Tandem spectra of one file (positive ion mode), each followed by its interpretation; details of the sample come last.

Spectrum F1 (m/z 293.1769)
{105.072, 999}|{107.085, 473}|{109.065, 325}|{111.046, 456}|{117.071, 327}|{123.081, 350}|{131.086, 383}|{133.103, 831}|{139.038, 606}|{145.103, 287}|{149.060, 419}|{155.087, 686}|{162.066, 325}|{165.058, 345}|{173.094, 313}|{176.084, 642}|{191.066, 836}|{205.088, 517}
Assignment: Best ion formula, uncertain: C17H25O4+. Observed at 191 s.

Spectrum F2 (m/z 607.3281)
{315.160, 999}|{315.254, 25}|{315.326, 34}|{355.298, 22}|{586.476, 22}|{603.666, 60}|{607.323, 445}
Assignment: Ranked ion formulas (unconfirmed): C36H47O8+, score 0.22. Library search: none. Observed at 192 s.

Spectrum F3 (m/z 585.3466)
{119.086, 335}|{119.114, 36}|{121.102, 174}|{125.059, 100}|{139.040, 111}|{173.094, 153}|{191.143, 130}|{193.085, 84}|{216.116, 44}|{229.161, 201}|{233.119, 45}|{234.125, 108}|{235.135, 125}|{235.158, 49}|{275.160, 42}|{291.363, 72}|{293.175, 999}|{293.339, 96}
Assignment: The ion at 293.175 would be the monomer if this is a proton-bound dimer. Small ions: 121.102 C9H13+, 119.086 C9H11+. Formula: undetermined. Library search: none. Observed at 194 s.

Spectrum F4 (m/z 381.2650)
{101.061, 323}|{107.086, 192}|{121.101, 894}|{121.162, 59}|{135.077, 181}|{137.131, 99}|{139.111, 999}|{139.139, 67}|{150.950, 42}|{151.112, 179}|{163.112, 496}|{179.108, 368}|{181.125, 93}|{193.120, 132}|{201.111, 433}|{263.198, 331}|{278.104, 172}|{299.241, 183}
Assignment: Small ions: 151.112 C10H15O+, 121.101 C9H13+, 107.086 C8H11+. Formula: undetermined. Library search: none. Observed at 196 s.

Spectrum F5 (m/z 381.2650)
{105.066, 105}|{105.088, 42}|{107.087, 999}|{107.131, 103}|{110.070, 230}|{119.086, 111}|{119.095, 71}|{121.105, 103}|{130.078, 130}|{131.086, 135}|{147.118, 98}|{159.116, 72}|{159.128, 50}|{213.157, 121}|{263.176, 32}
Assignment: Small ions: 131.086 C10H11+, 119.086 C9H11+. Formula: undetermined. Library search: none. Observed at 196 s.

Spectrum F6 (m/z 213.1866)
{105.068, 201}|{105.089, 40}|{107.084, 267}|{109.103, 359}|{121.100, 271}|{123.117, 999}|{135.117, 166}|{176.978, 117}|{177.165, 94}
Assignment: Best ion formula, uncertain: C13H25O2+. A better scan would help confirm this. Observed at 203 s.

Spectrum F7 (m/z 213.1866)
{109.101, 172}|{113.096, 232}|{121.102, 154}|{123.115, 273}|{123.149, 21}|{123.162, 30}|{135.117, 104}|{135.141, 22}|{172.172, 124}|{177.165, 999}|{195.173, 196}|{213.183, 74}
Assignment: Best ion formula, uncertain: C13H25O2+. A better scan would help confirm this. Observed at 205 s.

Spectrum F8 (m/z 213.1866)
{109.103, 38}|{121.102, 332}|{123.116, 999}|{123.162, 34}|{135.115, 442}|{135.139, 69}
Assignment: C13H25O2+; most likely C13H24O2 as [M+H]+. No structure assigned. A better scan would help confirm this. Confidence 0.78. Observed at 205 s.
Peak formulas, by exact mass: 123.116 C9H15+ loss of C4H10O2
Ranked candidates for C13H24O2 [M+H]+: delta-Tridecalactone, CCCCCCCCC1CCCC(=O)O1 0.21; 10-Methyldodecan-4-olide, CCC(C)CCCCCC1CCC(=O)O1 0.05; 5-(5-methyloctyl)oxolan-2-one, CCCC(C)CCCCC1CCC(=O)O1 0.03; not listed 0.71

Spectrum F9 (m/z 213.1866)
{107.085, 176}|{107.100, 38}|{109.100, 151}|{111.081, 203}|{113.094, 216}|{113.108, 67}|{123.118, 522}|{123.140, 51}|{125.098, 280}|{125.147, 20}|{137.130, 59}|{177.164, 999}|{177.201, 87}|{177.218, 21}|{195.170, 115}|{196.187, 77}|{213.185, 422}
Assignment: C13H25O2+; most likely C13H24O2 as [M+H]+. No structure assigned. Confidence 0.84. Observed at 206 s.
Peak formulas, by exact mass: 107.085 C8H11+; 109.100 C8H13+; 111.081 C7H11O+; 123.118 C9H15+ loss of C4H10O2; 177.164 C13H21+ loss of 2 H2O; 213.185 C13H25O2+ (precursor)
Ranked candidates for C13H24O2 [M+H]+: delta-Tridecalactone, CCCCCCCCC1CCCC(=O)O1 0.29; 10-Methyldodecan-4-olide, CCC(C)CCCCCC1CCC(=O)O1 0.06; 5-(5-methyloctyl)oxolan-2-one, CCCC(C)CCCCC1CCC(=O)O1 0.04; 10-butyloxecan-2-one, CCCCC1CCCCCCCC(=O)O1 0.03; not listed 0.58

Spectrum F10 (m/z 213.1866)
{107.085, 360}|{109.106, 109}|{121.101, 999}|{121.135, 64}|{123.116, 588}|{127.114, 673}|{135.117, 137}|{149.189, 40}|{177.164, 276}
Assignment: Best ion formula, uncertain: C13H25O2+. A better scan would help confirm this. Much of the strong signal is not assigned to this ion. Observed at 207 s.

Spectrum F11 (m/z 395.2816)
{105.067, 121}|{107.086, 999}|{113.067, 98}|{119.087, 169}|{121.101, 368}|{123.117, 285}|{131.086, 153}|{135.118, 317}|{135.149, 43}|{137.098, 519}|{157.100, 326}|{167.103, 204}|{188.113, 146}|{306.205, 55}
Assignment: Best ion formula, uncertain: C23H39O5+. Confidence 0.56. Observed at 209 s.
Peak formulas, by exact mass: 107.086 C8H11+; 121.101 C9H13+; 123.117 C9H15+; 131.086 C10H11+; 157.100 C12H13+

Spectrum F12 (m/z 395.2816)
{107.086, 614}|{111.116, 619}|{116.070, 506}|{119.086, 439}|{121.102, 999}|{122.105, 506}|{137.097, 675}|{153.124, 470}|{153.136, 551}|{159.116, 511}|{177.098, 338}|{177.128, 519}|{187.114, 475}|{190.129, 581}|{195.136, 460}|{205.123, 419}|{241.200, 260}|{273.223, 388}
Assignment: Best ion formula, uncertain: C23H39O5+. Observed at 212 s.

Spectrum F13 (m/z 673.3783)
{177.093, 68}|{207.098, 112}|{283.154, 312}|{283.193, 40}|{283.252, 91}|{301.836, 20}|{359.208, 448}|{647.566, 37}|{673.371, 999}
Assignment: Ranked ion formulas (unconfirmed): C36H60NaO6P2+, score 0.10. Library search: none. Observed at 223 s.

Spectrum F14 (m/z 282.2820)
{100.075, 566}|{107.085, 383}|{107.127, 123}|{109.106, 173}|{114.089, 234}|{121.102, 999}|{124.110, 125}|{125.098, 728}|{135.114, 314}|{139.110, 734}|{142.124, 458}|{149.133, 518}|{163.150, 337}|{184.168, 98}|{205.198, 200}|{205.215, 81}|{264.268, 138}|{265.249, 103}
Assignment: Ion formula C18H36NO+; adduct and structure open. A better scan would help confirm this. Much of the strong signal is not assigned to this ion. Observed at 313 s.

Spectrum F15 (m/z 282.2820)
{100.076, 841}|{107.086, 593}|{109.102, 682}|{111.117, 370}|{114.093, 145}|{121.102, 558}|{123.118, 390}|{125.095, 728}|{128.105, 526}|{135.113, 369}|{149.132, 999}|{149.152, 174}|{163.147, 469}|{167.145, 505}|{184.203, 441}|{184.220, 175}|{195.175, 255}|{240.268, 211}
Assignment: C18H36NO+; most likely C18H35NO as [M+H]+. No structure assigned. A better scan would help confirm this. Confidence 0.81. Observed at 315 s.
Peak formulas, by exact mass: 100.076 C5H10NO+; 107.086 C8H11+; 111.117 C8H15+; 121.102 C9H13+; 123.118 C9H15+; 125.095 C8H13O+; 149.132 C11H17+; 195.175 C13H23O+ loss of C5H13N; 240.268 C16H34N+ loss of C2H2O

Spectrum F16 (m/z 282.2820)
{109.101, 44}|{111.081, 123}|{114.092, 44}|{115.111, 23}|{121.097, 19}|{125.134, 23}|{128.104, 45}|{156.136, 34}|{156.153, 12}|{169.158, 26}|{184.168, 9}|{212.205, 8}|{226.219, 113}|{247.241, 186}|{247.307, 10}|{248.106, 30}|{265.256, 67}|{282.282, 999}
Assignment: Losses from the precursor: C4H8 to 226.219. Formula: undetermined. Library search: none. Observed at 317 s.

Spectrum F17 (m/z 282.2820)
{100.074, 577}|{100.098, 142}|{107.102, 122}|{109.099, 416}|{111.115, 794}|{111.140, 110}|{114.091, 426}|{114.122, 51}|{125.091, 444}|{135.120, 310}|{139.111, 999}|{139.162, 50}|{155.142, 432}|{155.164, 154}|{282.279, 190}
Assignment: Ion formula C18H36NO+; adduct and structure open. A better scan would help confirm this. Observed at 317 s.

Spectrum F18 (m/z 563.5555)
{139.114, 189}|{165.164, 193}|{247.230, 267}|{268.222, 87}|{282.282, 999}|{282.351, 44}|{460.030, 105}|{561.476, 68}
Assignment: Ion formula C36H71N2O2+; adduct and structure open. A better scan would help confirm this. Much of the strong signal is not assigned to this ion. Observed at 317 s.

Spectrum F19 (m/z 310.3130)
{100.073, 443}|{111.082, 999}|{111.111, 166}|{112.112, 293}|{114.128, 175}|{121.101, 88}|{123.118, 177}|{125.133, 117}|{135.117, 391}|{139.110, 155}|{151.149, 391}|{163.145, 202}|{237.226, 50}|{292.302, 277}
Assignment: Ion formula C20H40NO+; adduct and structure open. A better scan would help confirm this. Observed at 340 s.

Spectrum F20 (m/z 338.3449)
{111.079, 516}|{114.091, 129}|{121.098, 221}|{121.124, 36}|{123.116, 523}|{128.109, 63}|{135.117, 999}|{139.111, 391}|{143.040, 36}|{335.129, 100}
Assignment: C22H44NO+; most likely C22H43NO as [M+H]+. No structure assigned. Confidence 0.70. Observed at 368 s.
Peak formulas, by exact mass: 114.091 C6H12NO+; 123.116 C9H15+; 135.117 C10H15+; 139.111 C9H15O+

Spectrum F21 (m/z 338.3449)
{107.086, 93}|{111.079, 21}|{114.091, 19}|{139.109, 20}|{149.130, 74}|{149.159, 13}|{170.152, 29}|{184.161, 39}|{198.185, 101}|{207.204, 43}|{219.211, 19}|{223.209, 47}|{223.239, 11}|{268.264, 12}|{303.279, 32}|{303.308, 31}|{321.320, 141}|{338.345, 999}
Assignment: Losses from the precursor: H2O + NH3 to 303.308. Small ions: 107.086 C8H11+. Formula: undetermined. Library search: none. Observed at 370 s.

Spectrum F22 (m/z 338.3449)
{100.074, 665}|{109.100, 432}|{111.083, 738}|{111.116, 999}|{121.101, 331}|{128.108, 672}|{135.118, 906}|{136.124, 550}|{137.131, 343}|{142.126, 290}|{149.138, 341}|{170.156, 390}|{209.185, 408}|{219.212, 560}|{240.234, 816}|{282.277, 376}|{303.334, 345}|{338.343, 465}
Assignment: Best ion formula, uncertain: C22H44NO+. A better scan would help confirm this. Observed at 370 s.

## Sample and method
Species: Salinispora mooreana
Acquired on: 6520 Quadrupole Time-of-Flight LC/MS
Study design: Twenty-one Salinispora strains were grown in A1 medium in triplicate and extracted with ethyl acetate after 7 and 12 days of culture. The study profiles chemical diversity (chemotyping) across species and strains, with medium blanks as controls.
Time: day 12
Medium: A1 medium
Strain: CNS_237
Extract: ethyl acetate
Setting: isolation site: Palau
Dataset: Salinispora chemotyping project
